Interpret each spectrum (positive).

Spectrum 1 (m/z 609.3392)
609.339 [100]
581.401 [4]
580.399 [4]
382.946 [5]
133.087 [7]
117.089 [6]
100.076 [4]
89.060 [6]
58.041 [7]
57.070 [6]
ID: Tentative composition C34H50NaO8+. A better scan would help confirm this. RT = 5.0 min

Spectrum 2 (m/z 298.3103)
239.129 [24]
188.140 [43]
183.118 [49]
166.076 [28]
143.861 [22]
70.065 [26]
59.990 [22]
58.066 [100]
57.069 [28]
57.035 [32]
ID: Likely formula C19H39NO ([M+H]+, ion C19H40NO+). Some main peaks are unassigned, so the spectrum may be mixed. RT = 4.9 min

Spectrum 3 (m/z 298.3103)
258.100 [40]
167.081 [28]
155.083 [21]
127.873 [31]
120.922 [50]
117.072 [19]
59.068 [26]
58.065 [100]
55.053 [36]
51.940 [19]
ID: Likely formula C19H39NO ([M+H]+, ion C19H40NO+). Some main peaks are unassigned, so the spectrum may be mixed. RT = 4.9 min

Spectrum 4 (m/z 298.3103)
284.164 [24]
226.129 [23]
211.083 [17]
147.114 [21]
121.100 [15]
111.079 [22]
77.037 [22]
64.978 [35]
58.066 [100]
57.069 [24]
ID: The ion is C19H40NO+. Some main peaks are unassigned, so the spectrum may be mixed. RT = 4.9 min

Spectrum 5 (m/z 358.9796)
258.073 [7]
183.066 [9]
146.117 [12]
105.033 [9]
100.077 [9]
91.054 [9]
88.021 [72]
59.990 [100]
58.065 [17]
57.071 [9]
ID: Low-mass fragments fit 91.054 C7H7+, 58.065 C3H8N+. No formula scored well. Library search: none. RT = 4.9 min

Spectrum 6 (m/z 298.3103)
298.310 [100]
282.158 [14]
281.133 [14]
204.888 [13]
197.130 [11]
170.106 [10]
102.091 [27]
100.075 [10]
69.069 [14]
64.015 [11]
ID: The ion is C19H40NO+. RT = 4.9 min

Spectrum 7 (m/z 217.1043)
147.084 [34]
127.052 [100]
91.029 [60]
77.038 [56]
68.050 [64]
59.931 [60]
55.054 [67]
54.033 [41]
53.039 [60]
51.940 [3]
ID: Low-mass fragments fit 91.029 C5H3N2+, 77.038 C6H5+, 68.050 C4H6N+, 55.054 C4H7+, 54.033 C3H4N+, 53.039 C4H5+. No formula scored well. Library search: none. RT = 4.9 min

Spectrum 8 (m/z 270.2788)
270.278 [100] precursor
256.139 [9]
215.126 [6]
212.235 [11]
102.092 [16] C5H12NO+
95.060 [6]
88.079 [6]
71.085 [5] C5H11+
70.065 [9] C4H8N+
58.065 [34] C3H8N+
ID: Likely formula C17H35NO ([M+H]+, ion C17H36NO+). RT = 5.0 min.
Structure candidates for C17H35NO [M+H]+, most likely first: 4-tridecylmorpholine, CCCCCCCCCCCCCN1CCOCC1 (0.10); 4-(10-methyldodecyl)morpholine, CCC(C)CCCCCCCCCN1CCOCC1 (0.06); 4-(11-methyldodecyl)morpholine, CC(C)CCCCCCCCCCN1CCOCC1 (0.05); something else (0.79)

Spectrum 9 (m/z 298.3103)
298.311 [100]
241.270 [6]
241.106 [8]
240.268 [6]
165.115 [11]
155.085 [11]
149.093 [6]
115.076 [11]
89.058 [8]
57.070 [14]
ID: Likely formula C19H39NO ([M+H]+, ion C19H40NO+). RT = 4.9 min

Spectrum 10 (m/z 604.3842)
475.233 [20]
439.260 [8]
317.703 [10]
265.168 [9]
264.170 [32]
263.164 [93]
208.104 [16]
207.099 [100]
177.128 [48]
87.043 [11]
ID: The ion is C34H54NO8+. RT = 5.0 min

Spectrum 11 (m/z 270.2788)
226.077 [19]
208.087 [10]
144.078 [15]
103.054 [10]
97.071 [9]
84.078 [9]
72.081 [6] C4H10N+
58.065 [100] C3H8N+
57.056 [8]
53.039 [20] C4H5+
ID: Likely formula C17H36NO ([M]+, ion C17H36NO+). A better scan would help confirm this. RT = 4.9 min.
Structure candidates for C17H36NO [M]+, most likely first: dodecyl-[(E)-3-hydroxyprop-1-enyl]-dimethylazanium, CCCCCCCCCCCC[N+](C)(C)C=CCO (0.24); dodecyl-dimethyl-(oxiran-2-ylmethyl)azanium, CCCCCCCCCCCC[N+](C)(C)CC1CO1 (0.09); dodecyl-dimethyl-(2-oxopropyl)azanium, CCCCCCCCCCCC[N+](C)(C)CC(C)=O (0.03); something else (0.64)

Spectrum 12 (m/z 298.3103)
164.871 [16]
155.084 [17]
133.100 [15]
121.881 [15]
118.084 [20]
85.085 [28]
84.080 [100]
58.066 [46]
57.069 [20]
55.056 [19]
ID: The ion is C19H40NO+. RT = 4.9 min

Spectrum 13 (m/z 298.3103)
185.925 [4]
147.077 [23]
120.882 [28]
106.947 [12]
79.054 [29] C6H7+
76.040 [8]
71.046 [12]
58.065 [100] C3H8N+
53.026 [20]
ID: Likely formula C19H39NO ([M+H]+, ion C19H40NO+). RT = 4.9 min.
Structure candidates for C19H39NO [M+H]+, most likely first: Tridemorph, CCCCCCCCCCCCCN1CC(C)OC(C)C1 (0.13); something else (0.87)

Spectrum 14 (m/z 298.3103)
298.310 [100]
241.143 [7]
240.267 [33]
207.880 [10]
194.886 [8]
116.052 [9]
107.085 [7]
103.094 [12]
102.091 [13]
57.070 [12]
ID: Likely formula C19H39NO ([M+H]+, ion C19H40NO+). RT = 4.9 min

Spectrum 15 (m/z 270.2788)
168.929 [10]
146.016 [12]
126.897 [11]
100.076 [13] C5H10NO+
84.960 [11]
72.936 [13]
67.054 [10] C5H7+
58.065 [100] C3H8N+
56.050 [15] C3H6N+
51.024 [9] C4H3+
ID: Tentative composition C17H36NO+. RT = 4.9 min

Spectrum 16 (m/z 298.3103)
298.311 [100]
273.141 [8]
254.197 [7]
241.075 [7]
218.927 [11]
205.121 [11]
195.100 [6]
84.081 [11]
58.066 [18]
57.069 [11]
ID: Likely formula C19H39NO ([M+H]+, ion C19H40NO+). RT = 4.9 min

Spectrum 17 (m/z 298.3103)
282.117 [11]
167.087 [15]
118.889 [18]
117.069 [20]
109.065 [16]
91.053 [10]
84.080 [18] C5H10N+
68.051 [15]
58.066 [100] C3H8N+
57.069 [24] C4H9+
ID: Likely formula C19H39NO ([M+H]+, ion C19H40NO+). RT = 4.9 min.
Structure candidates for C19H39NO [M+H]+, most likely first: Tridemorph, CCCCCCCCCCCCCN1CC(C)OC(C)C1 (0.24); something else (0.76)

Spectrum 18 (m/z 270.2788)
157.073 [10]
154.078 [9]
116.049 [16]
67.054 [8] C5H7+
59.069 [11]
58.065 [100] C3H8N+
57.070 [28] C4H9+
56.049 [15] C3H6N+
55.055 [10] C4H7+
52.946 [10]
ID: Tentative composition C17H36NO+. RT = 5.0 min

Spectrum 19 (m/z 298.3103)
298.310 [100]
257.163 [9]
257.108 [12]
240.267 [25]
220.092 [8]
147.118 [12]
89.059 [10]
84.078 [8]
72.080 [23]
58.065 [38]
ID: Likely formula C19H39NO ([M+H]+, ion C19H40NO+). RT = 5.0 min

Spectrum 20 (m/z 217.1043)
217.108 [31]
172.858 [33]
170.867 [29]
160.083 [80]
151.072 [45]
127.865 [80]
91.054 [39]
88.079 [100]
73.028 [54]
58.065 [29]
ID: Low-mass fragments fit 91.054 C7H7+, 58.065 C3H8N+. Commonly read as 91.054 (benzyl or tropylium), though other structures fit. No formula scored well. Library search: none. RT = 4.8 min

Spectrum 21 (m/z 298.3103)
146.033 [24]
128.063 [14]
120.882 [13]
115.055 [32]
84.080 [30] C5H10N+
72.081 [16] C4H10N+
59.991 [20]
58.065 [100] C3H8N+
57.070 [32] C4H9+
51.939 [25]
ID: Likely formula C19H39NO ([M+H]+, ion C19H40NO+). RT = 4.9 min

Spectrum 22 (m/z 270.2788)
270.279 [100] precursor
229.118 [8]
182.084 [7]
103.094 [7]
102.091 [12] C5H12NO+
85.102 [11] C6H13+
72.079 [7]
71.086 [7] C5H11+
58.066 [49] C3H8N+
57.070 [14] C4H9+
ID: Likely formula C17H35NO ([M+H]+, ion C17H36NO+). A better scan would help confirm this. RT = 5.0 min.
Structure candidates for C17H35NO [M+H]+, most likely first: 4-tridecylmorpholine, CCCCCCCCCCCCCN1CCOCC1 (0.31); something else (0.69)

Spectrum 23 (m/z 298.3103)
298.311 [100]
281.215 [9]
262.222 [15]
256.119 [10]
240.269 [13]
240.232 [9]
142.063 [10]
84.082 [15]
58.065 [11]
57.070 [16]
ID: Likely formula C19H39NO ([M+H]+, ion C19H40NO+). RT = 4.9 min

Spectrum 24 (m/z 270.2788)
161.108 [10]
89.940 [11]
84.081 [45] C5H10N+
81.070 [28] C6H9+
72.081 [12] C4H10N+
71.084 [12]
70.063 [15]
66.034 [14]
58.066 [100] C3H8N+
57.070 [68] C4H9+
ID: Likely formula C17H35NO ([M+H]+, ion C17H36NO+). A better scan would help confirm this. RT = 4.9 min

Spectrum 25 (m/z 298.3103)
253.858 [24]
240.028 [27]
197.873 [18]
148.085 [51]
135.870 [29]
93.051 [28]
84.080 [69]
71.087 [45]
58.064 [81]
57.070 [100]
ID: The ion is C19H40NO+. Some main peaks are unassigned, so the spectrum may be mixed. RT = 4.9 min

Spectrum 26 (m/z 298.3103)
212.106 [25]
187.091 [14]
179.142 [18]
176.877 [17]
109.075 [14]
105.070 [18]
84.081 [42] C5H10N+
58.065 [100] C3H8N+
57.070 [42] C4H9+
57.058 [19]
ID: Likely formula C19H39NO ([M+H]+, ion C19H40NO+). RT = 4.9 min.
Structure candidates for C19H39NO [M+H]+, most likely first: Tridemorph, CCCCCCCCCCCCCN1CC(C)OC(C)C1 (0.30); something else (0.70)

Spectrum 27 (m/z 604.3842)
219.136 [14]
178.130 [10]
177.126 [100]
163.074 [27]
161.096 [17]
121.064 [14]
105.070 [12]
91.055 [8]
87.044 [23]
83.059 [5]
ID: The ion is C34H54NO8+. A better scan would help confirm this. RT = 5.0 min

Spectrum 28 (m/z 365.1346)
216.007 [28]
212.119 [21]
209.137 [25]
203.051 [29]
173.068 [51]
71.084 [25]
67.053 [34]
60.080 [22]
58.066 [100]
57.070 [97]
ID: Low-mass fragments fit 58.066 C3H8N+, 57.070 C4H9+. No formula scored well. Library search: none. RT = 4.9 min

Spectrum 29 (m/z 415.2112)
215.129 [14]
180.894 [12]
178.157 [13]
142.079 [13]
120.088 [15]
119.085 [100] C9H11+
92.057 [13]
91.054 [75] C7H7+
88.039 [25]
79.054 [22] C6H7+
ID: The ion is C24H31O6+. A better scan would help confirm this. RT = 5.0 min

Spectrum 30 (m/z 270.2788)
270.280 [100] precursor
212.237 [21] C14H30N+
190.118 [7]
173.078 [8]
148.931 [7]
102.090 [15] C5H12NO+
84.080 [13] C5H10N+
71.085 [9] C5H11+
58.066 [30] C3H8N+
57.070 [20] C4H9+
ID: Likely formula C17H35NO ([M+H]+, ion C17H36NO+). RT = 4.9 min

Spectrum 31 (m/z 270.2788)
270.278 [100] precursor
212.236 [6]
171.116 [4]
161.062 [5]
102.091 [12] C5H12NO+
95.084 [4]
84.081 [13] C5H10N+
70.064 [4]
58.065 [18] C3H8N+
57.071 [10] C4H9+
ID: Likely formula C17H35NO ([M+H]+, ion C17H36NO+). RT = 4.9 min

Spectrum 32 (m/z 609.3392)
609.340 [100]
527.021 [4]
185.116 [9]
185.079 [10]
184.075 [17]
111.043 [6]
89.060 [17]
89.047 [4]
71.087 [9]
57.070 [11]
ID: Low-mass fragments fit 89.060 C4H9O2+, 57.070 C4H9+. Commonly read as 89.060 (polyethylene glycol unit), though other structures fit. No formula scored well. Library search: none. RT = 5.0 min

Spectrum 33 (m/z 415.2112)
149.114 [32]
145.017 [11]
132.987 [31]
120.092 [20]
119.086 [100] C9H11+
91.055 [27] C7H7+
69.070 [18] C5H9+
67.056 [32]
65.039 [39] C5H5+
53.037 [15]
ID: Tentative composition C24H31O6+. RT = 4.9 min.
Structure candidates, most likely first: Schizandrin, COc1cc2c(c(OC)c1OC)-c1c(cc(OC)c(OC)c1OC)CC(C)(O)C(C)C2 as [M+H-H2O]+ (0.30); Dimethyldibenzylidene sorbitol, Cc1ccc(C2OC3COC(c4ccc(C)c(C)c4)OC3C(C(O)CO)O2)cc1C as [M+H]+ (0.07); CCc1ccc(C2OC3COC(c4ccc(CC)cc4)OC3C(C(O)CO)O2)cc1 as [M+H]+ (0.03); something else (0.60)

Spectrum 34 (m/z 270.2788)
241.167 [10]
212.239 [8]
187.095 [11]
182.108 [10]
84.082 [16]
79.054 [9] C6H7+
59.069 [7]
58.065 [100] C3H8N+
57.070 [61] C4H9+
55.054 [25] C4H7+
ID: Likely formula C17H35NO ([M+H]+, ion C17H36NO+). A better scan would help confirm this. RT = 4.9 min

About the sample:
Acquired on: 6545 Q-TOF LC/MS
Study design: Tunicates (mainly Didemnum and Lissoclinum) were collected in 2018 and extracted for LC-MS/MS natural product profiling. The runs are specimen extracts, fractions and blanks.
Run type: blank
Method: Agilent 6545 Q-TOF LC/MS
Data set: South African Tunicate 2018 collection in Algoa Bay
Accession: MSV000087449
